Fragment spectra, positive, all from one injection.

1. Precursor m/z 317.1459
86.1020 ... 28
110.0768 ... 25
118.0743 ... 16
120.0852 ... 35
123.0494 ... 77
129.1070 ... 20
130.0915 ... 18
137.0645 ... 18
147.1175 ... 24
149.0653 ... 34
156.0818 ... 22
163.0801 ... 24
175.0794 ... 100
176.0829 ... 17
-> Best ion formula, uncertain: C15H22N2NaO4+. Another ion of the same compound would help confirm this. Some main peaks are unassigned, so the spectrum may be mixed. Retention 3.2 min.

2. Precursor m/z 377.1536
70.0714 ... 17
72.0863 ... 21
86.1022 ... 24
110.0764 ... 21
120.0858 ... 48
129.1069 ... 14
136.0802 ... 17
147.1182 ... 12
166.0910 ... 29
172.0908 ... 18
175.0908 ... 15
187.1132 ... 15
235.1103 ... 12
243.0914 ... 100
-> Formula: undetermined. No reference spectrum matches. Retention 3.3 min.

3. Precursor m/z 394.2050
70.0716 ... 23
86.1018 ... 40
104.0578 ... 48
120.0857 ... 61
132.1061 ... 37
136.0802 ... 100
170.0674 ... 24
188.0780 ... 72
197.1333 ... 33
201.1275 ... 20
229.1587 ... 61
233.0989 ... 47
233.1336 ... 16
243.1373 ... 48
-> Formula: undetermined. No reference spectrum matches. Retention 3.4 min.

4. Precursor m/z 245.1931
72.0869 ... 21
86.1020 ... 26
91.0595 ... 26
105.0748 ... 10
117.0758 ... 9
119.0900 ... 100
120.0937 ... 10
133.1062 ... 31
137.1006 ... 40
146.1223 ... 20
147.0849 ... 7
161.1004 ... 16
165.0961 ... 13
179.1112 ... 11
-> Best ion formula, uncertain: C17H25O+. May be an in-source fragment. Some main peaks are unassigned, so the spectrum may be mixed. Retention 3.5 min.

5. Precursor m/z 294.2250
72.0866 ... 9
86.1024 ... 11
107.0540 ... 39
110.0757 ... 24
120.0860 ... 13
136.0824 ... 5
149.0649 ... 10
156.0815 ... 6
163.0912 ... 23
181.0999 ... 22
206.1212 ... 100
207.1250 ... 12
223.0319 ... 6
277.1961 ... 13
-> Tentative formulas, best first: C13H32N3O2S+ 0.25. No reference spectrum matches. Retention 3.5 min.

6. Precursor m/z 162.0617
79.0611 ... 1
89.0438 ... 20 <C4H9S+ (loss of C2H3NO2)>
92.0558 ... 3
94.0697 ... 1
105.0485 ... 2
116.0546 ... 56 <C5H10NS+ (loss of CH2O2)>
117.0580 ... 4
120.0490 ... 9 <C4H10NOS+ (loss of C2H2O)>
133.0578 ... 1
134.0659 ... 9
144.0494 ... 30 <C6H10NOS+ (loss of H2O)>
145.0513 ... 2
162.0593 ... 100 <C6H12NO2S+ (precursor)>
-> Ion C6H12NO2S+, likely [M+H]+ of C6H11NO2S; structure open. Confidence 0.85. Retention 3.5 min.

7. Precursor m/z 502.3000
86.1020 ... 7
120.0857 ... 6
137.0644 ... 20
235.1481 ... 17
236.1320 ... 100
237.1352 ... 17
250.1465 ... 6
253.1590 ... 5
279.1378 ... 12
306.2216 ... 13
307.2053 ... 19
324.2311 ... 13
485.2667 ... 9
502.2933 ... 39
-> Tentative formulas, best first: C29H44NO4S+ 0.31. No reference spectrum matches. Retention 3.6 min.

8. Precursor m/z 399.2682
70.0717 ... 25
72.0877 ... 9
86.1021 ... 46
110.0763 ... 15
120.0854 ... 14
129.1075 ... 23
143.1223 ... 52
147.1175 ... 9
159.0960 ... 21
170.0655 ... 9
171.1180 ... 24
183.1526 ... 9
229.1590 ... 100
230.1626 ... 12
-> Formula: undetermined. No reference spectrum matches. Retention 3.6 min.

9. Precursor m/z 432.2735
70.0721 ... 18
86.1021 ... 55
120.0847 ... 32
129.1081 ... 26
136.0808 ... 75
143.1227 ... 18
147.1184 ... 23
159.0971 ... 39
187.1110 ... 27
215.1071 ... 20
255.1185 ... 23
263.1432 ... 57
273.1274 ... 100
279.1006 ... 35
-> Formula: undetermined. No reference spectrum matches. Retention 3.8 min.

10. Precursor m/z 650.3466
86.1021 ... 13
100.0810 ... 12
116.0750 ... 13
120.0855 ... 13
159.0962 ... 13
213.1637 ... 19 <C16H21+>
247.1318 ... 100 <C10H19N2O5+>
248.1361 ... 13
263.1423 ... 31
274.1416 ... 13 <C11H20N3O5+>
342.2045 ... 13 <C16H28N3O5+>
360.2144 ... 50
388.2101 ... 30 <C17H30N3O7+>
535.2815 ... 12 <C26H39N4O8+ (loss of C5H9NO2)>
-> Ion C31H48N5O10+, likely [M+H]+ of C31H47N5O10; structure open. Confidence 0.78. Retention 3.9 min.

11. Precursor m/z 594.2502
126.0266 ... 18
208.0684 ... 25
227.1468 ... 15 <C13H23OS+>
253.1634 ... 9 <C15H25OS+>
317.2296 ... 12
335.2399 ... 77
336.2433 ... 23
352.1605 ... 7
353.2507 ... 21
460.2540 ... 65
461.2576 ... 21
478.2643 ... 100
479.2674 ... 30
480.2651 ... 7
-> Ion C26H44NO10S2+, likely [M+H]+ of C26H43NO10S2; structure open. Class: Steroids and steroid derivatives. Confidence 0.84. Retention 4.1 min.

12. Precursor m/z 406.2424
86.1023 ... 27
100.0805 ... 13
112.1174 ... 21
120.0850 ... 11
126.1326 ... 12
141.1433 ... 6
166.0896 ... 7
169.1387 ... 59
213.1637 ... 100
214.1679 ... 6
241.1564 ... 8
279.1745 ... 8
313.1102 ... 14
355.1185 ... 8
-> Best ion formula, uncertain: C17H37NNaO8+. Another ion of the same compound would help confirm this. Some main peaks are unassigned, so the spectrum may be mixed. Retention 4.2 min.

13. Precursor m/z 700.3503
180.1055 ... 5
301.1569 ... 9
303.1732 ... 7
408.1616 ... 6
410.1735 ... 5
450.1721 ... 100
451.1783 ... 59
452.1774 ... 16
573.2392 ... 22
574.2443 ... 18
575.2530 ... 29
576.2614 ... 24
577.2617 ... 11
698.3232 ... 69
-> Formula: undetermined. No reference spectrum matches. Retention 4.4 min.

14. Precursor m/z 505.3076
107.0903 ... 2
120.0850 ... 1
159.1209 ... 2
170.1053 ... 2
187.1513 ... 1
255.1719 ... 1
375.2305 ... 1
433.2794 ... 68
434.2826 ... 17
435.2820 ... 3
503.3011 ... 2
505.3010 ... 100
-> Tentative formulas, best first: C23H45N4O6S+ 0.11. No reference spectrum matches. Retention 5.0 min.

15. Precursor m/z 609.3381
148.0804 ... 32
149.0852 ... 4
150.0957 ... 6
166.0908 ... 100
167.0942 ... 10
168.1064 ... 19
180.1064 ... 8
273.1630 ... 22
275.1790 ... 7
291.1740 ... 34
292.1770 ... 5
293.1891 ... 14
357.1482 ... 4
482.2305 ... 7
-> Ion C33H45N4O7+, likely [M+H]+ of C33H44N4O7; structure open. Retention 5.0 min.

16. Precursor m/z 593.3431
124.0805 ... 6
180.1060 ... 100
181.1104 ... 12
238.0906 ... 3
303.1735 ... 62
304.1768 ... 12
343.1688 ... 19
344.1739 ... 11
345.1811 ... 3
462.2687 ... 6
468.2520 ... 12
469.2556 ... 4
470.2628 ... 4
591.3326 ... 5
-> Composition C33H45N4O6+; not identified further. Retention 5.6 min.

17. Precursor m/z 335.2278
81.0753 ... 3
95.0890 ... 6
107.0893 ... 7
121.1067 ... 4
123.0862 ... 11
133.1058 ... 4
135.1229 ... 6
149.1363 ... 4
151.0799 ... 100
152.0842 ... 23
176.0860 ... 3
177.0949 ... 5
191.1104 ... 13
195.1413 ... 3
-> Tentative formulas, best first: C17H35O4S+ 0.30. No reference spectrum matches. Retention 6.1 min.

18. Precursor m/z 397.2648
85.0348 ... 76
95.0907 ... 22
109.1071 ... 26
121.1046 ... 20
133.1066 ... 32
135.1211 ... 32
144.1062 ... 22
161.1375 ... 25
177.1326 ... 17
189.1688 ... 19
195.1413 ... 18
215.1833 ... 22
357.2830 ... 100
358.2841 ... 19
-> Formula: undetermined. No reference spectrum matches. Retention 6.2 min.

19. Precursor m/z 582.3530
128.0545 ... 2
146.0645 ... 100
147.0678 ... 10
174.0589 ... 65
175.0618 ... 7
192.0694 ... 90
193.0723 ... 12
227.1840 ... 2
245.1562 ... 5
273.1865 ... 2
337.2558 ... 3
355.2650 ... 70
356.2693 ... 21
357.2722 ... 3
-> Best ion formula, uncertain: C30H50N3O6S+. What was isolated is the M+2 isotope of that ion. Confidence 0.53. Retention 6.3 min.

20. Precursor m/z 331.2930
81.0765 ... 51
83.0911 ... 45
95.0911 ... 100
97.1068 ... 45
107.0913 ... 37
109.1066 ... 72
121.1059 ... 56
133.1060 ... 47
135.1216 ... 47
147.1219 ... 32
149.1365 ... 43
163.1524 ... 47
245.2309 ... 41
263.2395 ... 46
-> Formula: undetermined. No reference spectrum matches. Retention 6.5 min.

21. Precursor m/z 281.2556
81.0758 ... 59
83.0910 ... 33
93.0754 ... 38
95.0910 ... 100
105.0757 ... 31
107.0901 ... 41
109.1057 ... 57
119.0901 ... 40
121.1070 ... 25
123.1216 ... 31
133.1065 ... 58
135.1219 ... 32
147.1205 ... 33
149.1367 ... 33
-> Formula: undetermined. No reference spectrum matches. Retention 6.8 min.

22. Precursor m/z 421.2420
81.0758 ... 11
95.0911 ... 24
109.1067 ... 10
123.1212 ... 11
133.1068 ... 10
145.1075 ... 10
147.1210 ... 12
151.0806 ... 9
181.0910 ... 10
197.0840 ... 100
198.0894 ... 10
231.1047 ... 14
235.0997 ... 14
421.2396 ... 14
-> Tentative formulas, best first: C24H37O4S+ 0.13. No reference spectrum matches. Retention 7.0 min.

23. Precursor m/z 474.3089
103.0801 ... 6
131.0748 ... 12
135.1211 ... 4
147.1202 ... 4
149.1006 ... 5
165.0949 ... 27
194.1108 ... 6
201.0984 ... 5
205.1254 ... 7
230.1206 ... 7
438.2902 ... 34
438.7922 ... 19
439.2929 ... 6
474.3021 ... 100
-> Precursor loses 2 H2O to 438.2902. Formula: undetermined. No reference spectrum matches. Retention 7.2 min.

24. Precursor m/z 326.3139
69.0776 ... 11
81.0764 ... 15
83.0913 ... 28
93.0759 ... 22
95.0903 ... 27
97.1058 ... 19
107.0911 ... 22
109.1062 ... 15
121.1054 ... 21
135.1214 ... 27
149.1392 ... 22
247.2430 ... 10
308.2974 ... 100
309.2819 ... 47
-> Formula: undetermined. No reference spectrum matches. Retention 7.8 min.

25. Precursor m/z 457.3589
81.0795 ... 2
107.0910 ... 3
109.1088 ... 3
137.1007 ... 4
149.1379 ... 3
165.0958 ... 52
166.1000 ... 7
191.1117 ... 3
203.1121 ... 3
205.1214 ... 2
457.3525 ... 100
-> Best ion formula, uncertain: C26H49O6+. This scan alone may not settle the call. Retention 8.1 min.

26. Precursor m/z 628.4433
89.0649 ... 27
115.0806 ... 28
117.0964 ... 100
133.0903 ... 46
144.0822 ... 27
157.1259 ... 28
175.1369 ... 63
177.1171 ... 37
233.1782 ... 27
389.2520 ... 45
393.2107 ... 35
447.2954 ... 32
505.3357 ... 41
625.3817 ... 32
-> Likely siloxane background ion. This scan alone may not settle the call. Confidence 0.93. Retention 9.0 min.

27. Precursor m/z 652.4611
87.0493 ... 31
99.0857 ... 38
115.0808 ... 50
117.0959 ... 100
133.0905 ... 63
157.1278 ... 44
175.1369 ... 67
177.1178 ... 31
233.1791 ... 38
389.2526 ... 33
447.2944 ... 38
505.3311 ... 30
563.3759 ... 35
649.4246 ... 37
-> Formula: undetermined. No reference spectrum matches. Retention 9.4 min.

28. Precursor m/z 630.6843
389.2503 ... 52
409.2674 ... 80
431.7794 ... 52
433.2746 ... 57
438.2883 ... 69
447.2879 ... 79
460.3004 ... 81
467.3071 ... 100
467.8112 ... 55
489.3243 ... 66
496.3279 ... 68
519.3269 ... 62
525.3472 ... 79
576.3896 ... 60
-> Likely inorganic or metal-containing ion. This scan alone may not settle the call. Confidence 0.61. Retention 11.6 min.

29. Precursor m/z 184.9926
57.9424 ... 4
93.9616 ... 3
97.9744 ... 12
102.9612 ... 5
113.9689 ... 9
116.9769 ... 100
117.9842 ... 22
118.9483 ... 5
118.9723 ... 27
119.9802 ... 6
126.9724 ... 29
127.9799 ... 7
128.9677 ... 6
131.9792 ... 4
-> Likely inorganic or metal-containing ion. Confidence 0.80. Retention 12.4 min.

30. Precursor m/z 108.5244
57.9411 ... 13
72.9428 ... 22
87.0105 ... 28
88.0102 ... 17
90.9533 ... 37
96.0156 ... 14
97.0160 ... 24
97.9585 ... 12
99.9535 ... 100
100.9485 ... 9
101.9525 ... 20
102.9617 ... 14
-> Likely inorganic or metal-containing ion. Confidence 0.80. Retention 12.4 min.

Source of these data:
Species: Mus musculus
Instrument: impact
Time: day 24 post-infection
Material: feces
Extract: 50% methanol
Treatment: uninfected control
Method: LC-MS C18 positive ESI, maXis Impact
Infection phase: post
Latitude and longitude as deposited: 32.84 N, 117.26 W
Health: healthy
MassIVE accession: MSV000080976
